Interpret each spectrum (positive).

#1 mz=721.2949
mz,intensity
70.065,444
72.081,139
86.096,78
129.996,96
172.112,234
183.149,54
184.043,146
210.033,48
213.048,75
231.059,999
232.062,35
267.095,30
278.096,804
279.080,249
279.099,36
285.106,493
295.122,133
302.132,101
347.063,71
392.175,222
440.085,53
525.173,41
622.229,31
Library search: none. Formula: undetermined. Low-mass fragments fit 172.112 C12H14N+, 86.096 C5H12N+, 72.081 C4H10N+, 70.065 C4H8N+. Possible markers: 70.065 (proline immonium). RT 442 s.

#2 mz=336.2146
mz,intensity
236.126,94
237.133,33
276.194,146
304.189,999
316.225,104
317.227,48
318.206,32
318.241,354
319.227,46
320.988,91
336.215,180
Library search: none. Formula: undetermined. Losses from the precursor: CH4O to 304.189, C2H4O2 to 276.194. RT 398 s.

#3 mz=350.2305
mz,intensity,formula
166.084,41,C7H13NNaO2+
166.120,64,C8H17NNaO+
194.115,126,C9H17NNaO2+
206.115,52,C10H17NNaO2+
208.094,69,C9H15NNaO3+
208.131,31,
220.131,84,C11H19NNaO2+
222.110,76,C10H17NNaO3+
234.146,30,
236.126,99,C11H19NNaO3+
246.146,36,
247.154,61,
261.170,55,
262.141,48,C13H21NNaO3+
264.157,36,
276.157,999,C14H23NNaO3+
277.160,40,
278.173,35,
290.173,246,C15H25NNaO3+
318.204,121,C17H29NNaO3+
332.219,803,C18H31NNaO3+
333.223,67,
350.230,158,precursor
Tentative composition C18H33NNaO4+. RT 427 s.

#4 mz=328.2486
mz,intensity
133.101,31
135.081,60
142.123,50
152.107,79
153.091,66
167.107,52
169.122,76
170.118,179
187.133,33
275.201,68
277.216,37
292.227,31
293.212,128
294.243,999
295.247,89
Tentative composition C18H34NO4+. RT 437 s.

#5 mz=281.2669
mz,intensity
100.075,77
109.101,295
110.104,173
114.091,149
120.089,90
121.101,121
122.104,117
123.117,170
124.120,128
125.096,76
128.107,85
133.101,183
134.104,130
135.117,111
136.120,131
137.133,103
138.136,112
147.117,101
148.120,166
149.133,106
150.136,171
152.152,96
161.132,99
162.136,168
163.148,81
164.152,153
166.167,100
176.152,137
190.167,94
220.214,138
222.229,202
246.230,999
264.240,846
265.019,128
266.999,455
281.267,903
Tentative composition C18H34NO+. What was isolated is the M+1 isotope of that ion. RT 470 s.

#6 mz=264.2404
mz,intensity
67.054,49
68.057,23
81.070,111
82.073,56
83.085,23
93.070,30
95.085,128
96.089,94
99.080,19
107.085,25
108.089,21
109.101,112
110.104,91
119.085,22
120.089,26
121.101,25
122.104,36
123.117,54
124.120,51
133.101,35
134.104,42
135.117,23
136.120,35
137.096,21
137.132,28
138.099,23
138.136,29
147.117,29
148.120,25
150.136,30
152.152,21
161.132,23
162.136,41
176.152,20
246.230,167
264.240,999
Composition C18H31O+; not identified further. What was isolated is the M+1 isotope of that ion. RT 476 s.

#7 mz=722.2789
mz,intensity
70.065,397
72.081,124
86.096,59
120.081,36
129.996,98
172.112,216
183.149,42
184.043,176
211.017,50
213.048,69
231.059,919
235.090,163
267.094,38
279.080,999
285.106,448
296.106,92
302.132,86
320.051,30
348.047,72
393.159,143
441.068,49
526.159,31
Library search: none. Formula: undetermined. Low-mass fragments fit 172.112 C12H14N+, 86.096 C5H12N+, 72.081 C4H10N+, 70.065 C4H8N+. Possible markers: 70.065 (proline immonium). RT 507 s.

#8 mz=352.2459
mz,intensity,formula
166.084,52,C7H13NNaO2+
180.100,106,C8H15NNaO2+
193.120,72,C10H18NaO2+
194.115,304,C9H17NNaO2+
196.095,34,
206.115,183,C10H17NNaO2+
207.136,55,
208.131,141,C10H19NNaO2+
210.110,434,C9H17NNaO3+
211.114,34,
220.131,221,C11H19NNaO2+
224.126,999,C10H19NNaO3+
225.129,72,
234.147,38,
238.143,34,
248.163,33,
250.142,50,C12H21NNaO3+
251.145,42,
276.194,37,
277.202,32,
282.160,110,
291.218,38,
292.190,37,
306.204,122,C16H29NNaO3+
333.224,57,
334.235,585,C18H33NNaO3+
352.248,46,precursor
Ion C18H35NNaO4+, likely [M+Na]+ of C18H35NO4; structure open. Another ion of the same compound would help confirm this. RT 389 s.

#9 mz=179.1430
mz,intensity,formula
50.913,19,
58.998,19,
61.073,22,
61.093,18,
79.054,25,C6H7+
81.033,129,C5H5O+
87.001,23,
87.074,22,
92.940,21,
93.070,25,C7H9+
94.086,21,
95.049,348,C6H7O+
95.085,24,C7H11+
96.060,20,
100.926,22,
109.065,44,C7H9O+
112.944,21,
117.154,22,
131.170,22,
133.102,40,C10H13+
138.940,27,
161.133,57,C12H17+
171.991,24,
179.143,999,precursor
Ion C12H19O+, likely [M+H]+ of C12H18O; structure open. RT 433 s.

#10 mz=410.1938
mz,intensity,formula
70.065,292,C4H8N+
279.080,490,
296.114,999,C15H14N5O2+
313.141,44,C15H17N6O2+
Tentative composition C20H24N7O3+. RT 483 s.
Structure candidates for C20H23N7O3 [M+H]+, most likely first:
  CNc1cc(Nc2ccccc2OC)nc2c(C(=O)NC3CCN(C)C3=O)cnn12 (0.33)
  other (0.67)

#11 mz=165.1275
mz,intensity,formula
67.902,29,
74.945,23,
79.110,28,
79.965,24,
81.033,117,C5H5O+
81.070,29,C6H9+
95.049,240,C6H7O+
95.085,51,C7H11+
106.942,27,
112.986,30,
119.874,28,
127.865,27,
144.085,26,
147.117,64,C11H15+
165.127,999,precursor
Ion C11H17O+, likely [M+H]+ of C11H16O; structure open. RT 418 s.

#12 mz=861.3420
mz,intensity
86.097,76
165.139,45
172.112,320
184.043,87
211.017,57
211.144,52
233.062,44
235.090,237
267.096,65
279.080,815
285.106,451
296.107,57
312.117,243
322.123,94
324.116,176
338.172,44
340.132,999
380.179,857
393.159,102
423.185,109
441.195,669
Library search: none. Formula: undetermined. Low-mass fragments fit 172.112 C12H14N+, 86.097 C5H12N+. RT 507 s.

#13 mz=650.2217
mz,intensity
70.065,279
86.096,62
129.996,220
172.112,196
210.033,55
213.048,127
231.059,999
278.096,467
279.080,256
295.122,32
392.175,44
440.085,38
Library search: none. Formula: undetermined. Low-mass fragments fit 172.112 C12H14N+, 86.096 C5H12N+, 70.065 C4H8N+. Possible markers: 70.065 (proline immonium). RT 442 s.

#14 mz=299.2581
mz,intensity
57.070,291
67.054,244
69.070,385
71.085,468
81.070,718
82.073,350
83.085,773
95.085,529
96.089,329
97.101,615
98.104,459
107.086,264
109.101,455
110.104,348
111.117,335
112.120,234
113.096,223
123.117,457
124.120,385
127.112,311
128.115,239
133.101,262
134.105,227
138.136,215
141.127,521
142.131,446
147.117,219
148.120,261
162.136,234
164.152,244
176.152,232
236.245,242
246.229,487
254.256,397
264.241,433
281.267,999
Composition C18H35O3+; not identified further. RT 495 s.

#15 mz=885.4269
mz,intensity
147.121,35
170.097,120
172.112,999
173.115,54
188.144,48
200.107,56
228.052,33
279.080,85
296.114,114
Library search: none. Formula: undetermined. Low-mass fragments fit 172.112 C12H14N+, 170.097 C12H12N+. RT 484 s.

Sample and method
Organism or sample type: Cyanobacteria
Acquired on: LTQ Orbitrap Elite
Preparation in this study: LTQ Orbitrap Elite, high-resolution Orbitrap readout; targeted and DDA MS2 and MS3 with HCD and CID fragmentation.
Run type: standard
Method: DDA MS3
Material: toronamide
Study: Toronamide high-resolution MS2 and MS3
